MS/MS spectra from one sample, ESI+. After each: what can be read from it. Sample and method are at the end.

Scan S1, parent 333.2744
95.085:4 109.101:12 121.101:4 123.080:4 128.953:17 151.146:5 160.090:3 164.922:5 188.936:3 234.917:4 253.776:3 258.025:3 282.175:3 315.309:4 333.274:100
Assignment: By mass alone: 123.080 C8H11O+, 121.101 C9H13+, 109.101 C8H13+, 95.085 C7H11+. No formula scored well. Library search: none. tR 27.8 min.

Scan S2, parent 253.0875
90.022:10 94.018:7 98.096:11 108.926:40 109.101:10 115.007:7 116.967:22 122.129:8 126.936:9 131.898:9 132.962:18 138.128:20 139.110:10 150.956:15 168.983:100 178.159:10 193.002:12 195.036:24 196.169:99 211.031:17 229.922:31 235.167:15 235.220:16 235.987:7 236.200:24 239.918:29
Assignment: By mass alone: 109.101 C8H13+. No formula scored well. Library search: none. tR 27.8 min.

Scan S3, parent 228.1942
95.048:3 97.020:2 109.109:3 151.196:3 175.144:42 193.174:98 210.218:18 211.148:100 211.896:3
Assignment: Ion formula probably C13H26NO2+. Much of the strong signal is not assigned to this ion. tR 28.0 min.

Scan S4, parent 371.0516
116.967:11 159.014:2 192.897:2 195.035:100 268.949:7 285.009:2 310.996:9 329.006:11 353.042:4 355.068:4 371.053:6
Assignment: Likely metal adduct ion. A better scan would help confirm this. tR 28.0 min.

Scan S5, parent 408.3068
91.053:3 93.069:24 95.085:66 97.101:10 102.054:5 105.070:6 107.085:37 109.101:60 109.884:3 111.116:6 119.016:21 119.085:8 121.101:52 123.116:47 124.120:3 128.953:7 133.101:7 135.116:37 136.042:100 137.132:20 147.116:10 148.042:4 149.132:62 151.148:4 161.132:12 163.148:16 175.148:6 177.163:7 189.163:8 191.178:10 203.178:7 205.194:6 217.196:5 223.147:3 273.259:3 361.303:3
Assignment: Ion formula probably C24H42NO4+. A better scan would help confirm this. tR 28.0 min.
Fragment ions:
  93.069: C7H9+
  95.085: C7H11+
  97.101: C7H13+
  102.054: C4H8NO2+
  105.070: C8H9+
  107.085: C8H11+
  109.101: C8H13+
  111.116: C8H15+
  119.085: C9H11+
  121.101: C9H13+
  123.116: C9H15+
  133.101: C10H13+
  135.116: C10H15+
  137.132: C10H17+
  147.116: C11H15+
  149.132: C11H17+
  161.132: C12H17+
  163.148: C12H19+
  175.148: C13H19+
  177.163: C13H21+
  189.163: C14H21+
  191.178: C14H23+
  203.178: C15H23+
  205.194: C15H25+

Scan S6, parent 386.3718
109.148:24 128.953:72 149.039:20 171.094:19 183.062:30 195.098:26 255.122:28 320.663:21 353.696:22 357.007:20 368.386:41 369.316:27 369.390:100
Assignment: Composition C22H48N3O2+; not identified further. A better scan would help confirm this. tR 28.2 min.

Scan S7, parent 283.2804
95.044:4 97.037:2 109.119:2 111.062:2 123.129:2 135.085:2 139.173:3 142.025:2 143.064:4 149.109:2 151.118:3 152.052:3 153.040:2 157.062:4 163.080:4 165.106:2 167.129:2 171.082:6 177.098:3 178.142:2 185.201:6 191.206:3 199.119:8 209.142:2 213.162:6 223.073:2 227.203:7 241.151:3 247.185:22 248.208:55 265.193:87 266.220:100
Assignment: Ion formula probably C18H36NO+. What was isolated is the M+1 isotope of that ion. tR 28.3 min.

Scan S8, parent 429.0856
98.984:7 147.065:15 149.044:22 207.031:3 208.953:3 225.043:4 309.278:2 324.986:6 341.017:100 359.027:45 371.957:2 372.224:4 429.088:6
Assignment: Likely siloxane background ion. tR 28.3 min.

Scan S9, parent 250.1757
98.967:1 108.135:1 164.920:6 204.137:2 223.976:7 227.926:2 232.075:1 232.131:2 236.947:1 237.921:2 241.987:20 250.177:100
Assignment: Likely inorganic or metal-containing ion. tR 28.3 min.

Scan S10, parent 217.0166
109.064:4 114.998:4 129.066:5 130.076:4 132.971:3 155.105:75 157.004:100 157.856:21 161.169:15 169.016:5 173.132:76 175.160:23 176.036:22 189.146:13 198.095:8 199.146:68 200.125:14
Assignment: No formula scored well. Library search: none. tR 28.4 min.

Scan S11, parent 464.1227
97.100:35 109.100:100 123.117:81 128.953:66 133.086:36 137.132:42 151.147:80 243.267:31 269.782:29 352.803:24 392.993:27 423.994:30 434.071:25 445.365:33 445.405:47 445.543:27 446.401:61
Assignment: By mass alone: 151.147 C11H19+, 137.132 C10H17+, 133.086 C6H13O3+, 123.117 C9H15+, 109.100 C8H13+. Often a marker: 133.086 (polyethylene glycol unit); isomers are possible. Ranked ion formulas (unconfirmed): C26H23ClNO5+ (score 0.11, explains 36%). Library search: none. tR 29.0 min.

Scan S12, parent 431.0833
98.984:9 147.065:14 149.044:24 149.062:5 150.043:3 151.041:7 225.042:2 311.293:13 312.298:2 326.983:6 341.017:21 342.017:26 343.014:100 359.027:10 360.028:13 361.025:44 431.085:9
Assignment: Likely metal adduct ion. tR 29.0 min.

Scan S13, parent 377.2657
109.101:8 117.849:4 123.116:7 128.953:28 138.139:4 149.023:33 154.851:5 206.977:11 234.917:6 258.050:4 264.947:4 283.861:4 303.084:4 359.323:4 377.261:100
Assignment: Ion formula probably C23H37O4+. A better scan would help confirm this. tR 29.1 min.

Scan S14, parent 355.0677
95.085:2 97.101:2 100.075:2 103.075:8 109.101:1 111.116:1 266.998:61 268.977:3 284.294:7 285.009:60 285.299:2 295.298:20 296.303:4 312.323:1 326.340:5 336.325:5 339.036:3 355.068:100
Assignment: Likely siloxane background ion. tR 29.4 min.

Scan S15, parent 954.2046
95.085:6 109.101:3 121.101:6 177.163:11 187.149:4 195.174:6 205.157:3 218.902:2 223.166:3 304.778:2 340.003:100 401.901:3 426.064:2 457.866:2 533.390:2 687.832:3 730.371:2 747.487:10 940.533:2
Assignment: By mass alone: 121.101 C9H13+, 95.085 C7H11+. No formula scored well. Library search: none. tR 29.5 min.

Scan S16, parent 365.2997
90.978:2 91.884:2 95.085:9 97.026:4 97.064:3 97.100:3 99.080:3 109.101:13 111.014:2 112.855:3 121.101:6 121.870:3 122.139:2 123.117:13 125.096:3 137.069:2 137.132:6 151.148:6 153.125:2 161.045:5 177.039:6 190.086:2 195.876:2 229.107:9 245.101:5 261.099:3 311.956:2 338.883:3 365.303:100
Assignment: Ion formula probably C21H42NaO3+. This ion alone may not settle the call. tR 29.5 min.
Fragment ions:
  95.085: C7H11+
  97.026: C3H6NaO2+
  97.064: C6H9O+
  97.100: C7H13+
  99.080: C6H11O+
  109.101: C8H13+
  121.101: C9H13+
  123.117: C9H15+
  125.096: C8H13O+
  137.132: C10H17+
  151.148: C11H19+
  153.125: C8H18NaO+
  365.303: C21H42NaO3+ precursor

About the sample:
Organism: Homo sapiens
Instrument: LTQ Orbitrap Velos
Preparation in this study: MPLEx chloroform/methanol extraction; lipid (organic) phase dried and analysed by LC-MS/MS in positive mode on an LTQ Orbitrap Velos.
Material: Calu-3 2B4 cells
Method: lipidomics, positive mode
Time: 0 hours
Treatment: MERS-CoV expressing RFP infection
Title: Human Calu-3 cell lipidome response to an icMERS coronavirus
